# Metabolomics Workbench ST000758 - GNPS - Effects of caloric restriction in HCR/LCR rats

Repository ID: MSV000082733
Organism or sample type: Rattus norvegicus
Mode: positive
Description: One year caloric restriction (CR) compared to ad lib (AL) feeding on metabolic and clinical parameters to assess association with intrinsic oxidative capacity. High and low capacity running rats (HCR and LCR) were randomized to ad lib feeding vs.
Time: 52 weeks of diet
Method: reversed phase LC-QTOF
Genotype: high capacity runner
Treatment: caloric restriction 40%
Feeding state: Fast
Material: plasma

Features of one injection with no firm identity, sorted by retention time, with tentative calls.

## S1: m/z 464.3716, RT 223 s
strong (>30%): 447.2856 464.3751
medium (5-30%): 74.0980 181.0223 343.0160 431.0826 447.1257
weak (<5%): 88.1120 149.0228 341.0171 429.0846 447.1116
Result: Best ion formula, uncertain: C28H50NO4+. A better scan would help confirm this. Some main peaks are unassigned, so the spectrum may be mixed.

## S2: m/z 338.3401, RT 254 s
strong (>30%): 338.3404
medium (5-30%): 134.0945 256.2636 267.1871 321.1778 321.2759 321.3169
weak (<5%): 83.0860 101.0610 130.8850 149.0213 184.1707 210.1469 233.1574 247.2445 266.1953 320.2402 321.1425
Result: Best ion formula, uncertain: C22H44NO+.

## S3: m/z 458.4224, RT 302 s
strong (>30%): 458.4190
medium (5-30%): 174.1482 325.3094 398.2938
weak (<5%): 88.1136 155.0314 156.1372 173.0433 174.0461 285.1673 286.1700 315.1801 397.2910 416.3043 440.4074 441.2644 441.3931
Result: Best ion formula, uncertain: C27H56NO4+. A better scan would help confirm this.
Peaks:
  m/z 174.1482 C9H20NO2+
  m/z 325.3094 C21H41O2+ (C6H15NO2 lost)
  m/z 441.3931 C27H53O4+ (NH3 lost)
  m/z 458.4190 C27H56NO4+ (precursor)

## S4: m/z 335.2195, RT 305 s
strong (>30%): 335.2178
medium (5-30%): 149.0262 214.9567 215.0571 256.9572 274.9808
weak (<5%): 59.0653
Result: Best ion formula, uncertain: C18H32NaO4+. This ion alone may not settle the call.

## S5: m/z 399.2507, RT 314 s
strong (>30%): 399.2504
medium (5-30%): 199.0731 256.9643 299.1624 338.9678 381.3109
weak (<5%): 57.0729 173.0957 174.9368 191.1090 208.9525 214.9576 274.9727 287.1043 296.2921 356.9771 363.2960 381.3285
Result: Ion formula C18H40O7P+; adduct and structure open.

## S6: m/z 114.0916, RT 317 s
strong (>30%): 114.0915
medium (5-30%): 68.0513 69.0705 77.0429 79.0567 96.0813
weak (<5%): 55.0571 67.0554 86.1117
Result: Losses from the precursor: H2O to 96.0813, CH3NO to 69.0705. Low-mass fragments fit 96.0813 C6H10N+, 69.0705 C5H9+. No confident formula. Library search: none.

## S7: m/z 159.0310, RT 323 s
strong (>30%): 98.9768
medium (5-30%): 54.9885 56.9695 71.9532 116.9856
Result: Reads as inorganic or metal-containing ion.

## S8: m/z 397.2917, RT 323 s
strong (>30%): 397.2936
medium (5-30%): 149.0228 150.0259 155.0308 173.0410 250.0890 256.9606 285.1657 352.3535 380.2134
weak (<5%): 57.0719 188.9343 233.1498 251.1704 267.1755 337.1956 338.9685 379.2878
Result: Best ion formula, uncertain: C21H42NaO5+.

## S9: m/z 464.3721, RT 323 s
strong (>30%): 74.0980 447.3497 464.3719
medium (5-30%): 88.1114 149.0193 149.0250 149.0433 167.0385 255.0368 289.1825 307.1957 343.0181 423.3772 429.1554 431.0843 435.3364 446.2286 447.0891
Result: Best ion formula, uncertain: C28H50NO4+. The call may need more than this one scan.

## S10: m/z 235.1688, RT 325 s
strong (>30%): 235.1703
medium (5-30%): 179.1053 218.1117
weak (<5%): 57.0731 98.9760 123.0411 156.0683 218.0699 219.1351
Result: Best ion formula, uncertain: C15H23O2+. The call may need more than this one scan.

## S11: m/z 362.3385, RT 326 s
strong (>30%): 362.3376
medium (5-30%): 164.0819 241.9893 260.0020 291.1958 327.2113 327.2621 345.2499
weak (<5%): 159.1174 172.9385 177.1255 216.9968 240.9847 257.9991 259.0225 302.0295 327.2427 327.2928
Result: Low-mass fragments fit 159.1174 C12H15+. No confident formula. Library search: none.

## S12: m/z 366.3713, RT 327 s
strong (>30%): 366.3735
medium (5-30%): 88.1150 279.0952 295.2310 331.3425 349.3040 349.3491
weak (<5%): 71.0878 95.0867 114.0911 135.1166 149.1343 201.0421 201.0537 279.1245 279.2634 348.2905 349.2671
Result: Best ion formula, uncertain: C24H48NO+. A better scan would help confirm this.

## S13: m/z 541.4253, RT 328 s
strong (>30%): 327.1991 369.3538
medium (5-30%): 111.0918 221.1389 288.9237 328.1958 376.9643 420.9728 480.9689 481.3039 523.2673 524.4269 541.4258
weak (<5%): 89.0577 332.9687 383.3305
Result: Best ion formula, uncertain: C35H57O4+.

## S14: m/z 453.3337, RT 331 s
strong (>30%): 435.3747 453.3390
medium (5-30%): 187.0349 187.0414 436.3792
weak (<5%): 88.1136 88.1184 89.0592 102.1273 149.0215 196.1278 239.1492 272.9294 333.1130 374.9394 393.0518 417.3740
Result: Low-mass fragments fit 102.1273 C6H16N+, 89.0592 C4H9O2+. No confident formula. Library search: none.

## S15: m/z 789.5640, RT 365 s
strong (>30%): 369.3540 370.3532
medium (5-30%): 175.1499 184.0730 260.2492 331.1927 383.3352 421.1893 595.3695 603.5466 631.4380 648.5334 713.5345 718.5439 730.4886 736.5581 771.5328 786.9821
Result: Losses from the precursor: C3H9N to 730.4886. No confident formula. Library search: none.

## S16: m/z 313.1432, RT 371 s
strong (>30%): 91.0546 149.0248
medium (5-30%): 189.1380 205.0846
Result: Ion formula C19H21O4+; adduct and structure open. A better scan would help confirm this.

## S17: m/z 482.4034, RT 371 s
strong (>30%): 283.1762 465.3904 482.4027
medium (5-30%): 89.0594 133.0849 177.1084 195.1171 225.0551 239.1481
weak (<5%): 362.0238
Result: Likely formula C25H52O7 ([M+NH4]+, ion C25H56NO7+).

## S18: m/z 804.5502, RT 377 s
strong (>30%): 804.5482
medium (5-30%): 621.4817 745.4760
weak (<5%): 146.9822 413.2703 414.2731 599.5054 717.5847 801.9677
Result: Likely formula C44H80NO8P ([M+Na]+, ion C44H80NNaO8P+). Likely class: Glycerophospholipids.
Peaks:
  m/z 146.9822 C2H5NaO4P+
  m/z 413.2703 C26H37O4+
  m/z 599.5054 C39H67O4+
  m/z 745.4760 C41H71NaO8P+ (C3H9N lost)
  m/z 804.5482 C44H80NNaO8P+ (precursor)

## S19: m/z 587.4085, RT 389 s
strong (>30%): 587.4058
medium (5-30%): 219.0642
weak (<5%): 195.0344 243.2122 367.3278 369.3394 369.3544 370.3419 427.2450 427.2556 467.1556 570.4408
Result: Best ion formula, uncertain: C37H56NaO4+. This ion alone may not settle the call.

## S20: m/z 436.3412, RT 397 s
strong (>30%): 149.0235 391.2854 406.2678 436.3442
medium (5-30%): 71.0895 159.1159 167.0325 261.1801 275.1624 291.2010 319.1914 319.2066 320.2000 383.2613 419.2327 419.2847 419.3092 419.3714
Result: Best ion formula, uncertain: C26H46NO4+. Likely class: Benzene and substituted derivatives.
Peaks:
  m/z 149.0235 C8H5O3+
  m/z 320.2000 C19H28O4+•
  m/z 391.2854 C24H39O4+ (C2H7N lost)
  m/z 436.3442 C26H46NO4+ (precursor)
Chance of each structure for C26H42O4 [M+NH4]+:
  Diisononyl phthalate, CC(C)CCCCCCOC(=O)c1ccccc1C(=O)OCCCCCCC(C)C (28%)
  Dinonyl phthalate, CCCCCCCCCOC(=O)c1ccccc1C(=O)OCCCCCCCCC (8%)
  2-(15-methylheptadecoxycarbonyl)benzoic acid, CCC(C)CCCCCCCCCCCCCCOC(=O)c1ccccc1C(=O)O (5%)
  Octyl decyl phthalate, CCCCCCCCCCOC(=O)c1ccccc1C(=O)OCCCCCCCC (5%)
  2-(2-methylheptadecan-4-yloxycarbonyl)benzoic acid, CCCCCCCCCCCCCC(CC(C)C)OC(=O)c1ccccc1C(=O)O (4%)
  none of these (50%)

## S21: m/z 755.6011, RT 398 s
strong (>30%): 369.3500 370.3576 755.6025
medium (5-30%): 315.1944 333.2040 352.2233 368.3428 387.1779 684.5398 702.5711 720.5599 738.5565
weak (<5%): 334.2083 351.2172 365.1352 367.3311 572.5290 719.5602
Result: Ion formula C47H80NO6+; adduct and structure open. Likely class: Steroids and steroid derivatives. What was isolated is the M+1 isotope of that ion.

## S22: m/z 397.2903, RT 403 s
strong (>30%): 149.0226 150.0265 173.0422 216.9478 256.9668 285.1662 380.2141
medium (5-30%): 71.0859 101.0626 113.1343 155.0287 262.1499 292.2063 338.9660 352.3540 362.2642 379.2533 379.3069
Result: Low-mass fragments fit 71.0859 C5H11+. No confident formula. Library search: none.

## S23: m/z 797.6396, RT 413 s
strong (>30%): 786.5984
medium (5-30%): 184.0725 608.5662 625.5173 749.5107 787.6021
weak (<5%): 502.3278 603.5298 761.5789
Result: Best ion formula, uncertain: C49H85N2O6+. This ion alone may not settle the call.

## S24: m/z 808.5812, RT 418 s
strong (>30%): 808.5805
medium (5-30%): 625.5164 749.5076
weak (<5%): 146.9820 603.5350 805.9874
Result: Best ion formula, uncertain: C44H84NNaO8P+. Likely class: Glycerophospholipids.
Peaks:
  m/z 146.9820 C2H5NaO4P+
  m/z 749.5076 C41H75NaO8P+ (C3H9N lost)
  m/z 808.5805 C44H84NNaO8P+ (precursor)

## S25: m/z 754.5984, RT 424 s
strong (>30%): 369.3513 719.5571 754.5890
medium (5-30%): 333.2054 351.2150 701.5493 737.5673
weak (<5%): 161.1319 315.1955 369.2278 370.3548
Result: Ranked ion formulas (unconfirmed): C47H80NO6+ (score 0.89, explains 90%). If C47H80NO6+: peaks explained: 719.5571 C47H75O5+, 701.5493 C47H73O4+, 369.3513 C27H45+, 351.2150 C20H31O5+, 333.2054 C20H29O4+. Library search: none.
